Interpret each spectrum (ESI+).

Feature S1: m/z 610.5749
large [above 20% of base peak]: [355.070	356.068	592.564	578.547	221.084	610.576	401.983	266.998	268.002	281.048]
Losses from the precursor: H2O to 592.564, CH4O to 578.547. No confident formula. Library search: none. tR 704 s.

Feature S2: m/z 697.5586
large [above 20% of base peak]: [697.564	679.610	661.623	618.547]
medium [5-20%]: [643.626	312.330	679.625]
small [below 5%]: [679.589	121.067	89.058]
Likely inorganic or metal-containing ion. A better scan would help confirm this. Confidence 0.77. tR 702 s.

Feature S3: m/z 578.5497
large [above 20% of base peak]: [560.534	290.284 [C20H36N+]	322.309 [C21H40NO+]]
medium [5-20%]: [304.300 [C21H38N+]	308.291	109.102 [C8H13+]	340.320 [C21H42NO2+]	79.053 [C6H7+]	532.544 [C36H70NO+ (loss of CH2O2)]	94.065 [C6H8N+]]
Tentative composition C37H72NO3+. Confidence 0.85. tR 701 s.

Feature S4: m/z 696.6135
large [above 20% of base peak]: [678.606 [C42H80NO5+ (loss of H2O)]	696.617 [precursor]]
medium [5-20%]: [647.648	299.257 [C18H35O3+]	619.626	651.666	381.386	540.464 [C32H62NO5+]	678.656]
small [below 5%]: [619.595]
Tentative composition C42H82NO6+. A better scan would help confirm this. Confidence 0.78. tR 703 s.

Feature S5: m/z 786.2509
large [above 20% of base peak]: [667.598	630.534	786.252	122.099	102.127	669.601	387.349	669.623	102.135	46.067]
Small ions: 102.127 C6H16N+. No confident formula. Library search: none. tR 699 s.

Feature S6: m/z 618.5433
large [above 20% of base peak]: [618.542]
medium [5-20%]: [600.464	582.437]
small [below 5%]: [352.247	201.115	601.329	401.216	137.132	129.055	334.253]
Ion formula C37H73NNaO4+; adduct and structure open. This ion alone may not settle the call. tR 702 s.

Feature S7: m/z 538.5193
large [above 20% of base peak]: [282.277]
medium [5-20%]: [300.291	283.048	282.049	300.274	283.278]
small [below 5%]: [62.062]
Ion formula C34H68NO3+; adduct and structure open. A better scan would help confirm this. tR 702 s.

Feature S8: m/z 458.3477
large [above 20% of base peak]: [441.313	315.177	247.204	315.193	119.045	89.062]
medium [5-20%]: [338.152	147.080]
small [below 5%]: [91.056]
Ion formula C25H48NO6+; adduct and structure open. A better scan would help confirm this. Some main peaks are unassigned, so the spectrum may be mixed. tR 703 s.

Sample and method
Source given for the study: unidentified soil organisms
Instrument: TripleTOF 5600
This injection: method: positive mode, TripleTOF 5600; material: soil
Title: Nitrogen deposition soil samples
Keywords: untargeted soil metabolomics
Accession: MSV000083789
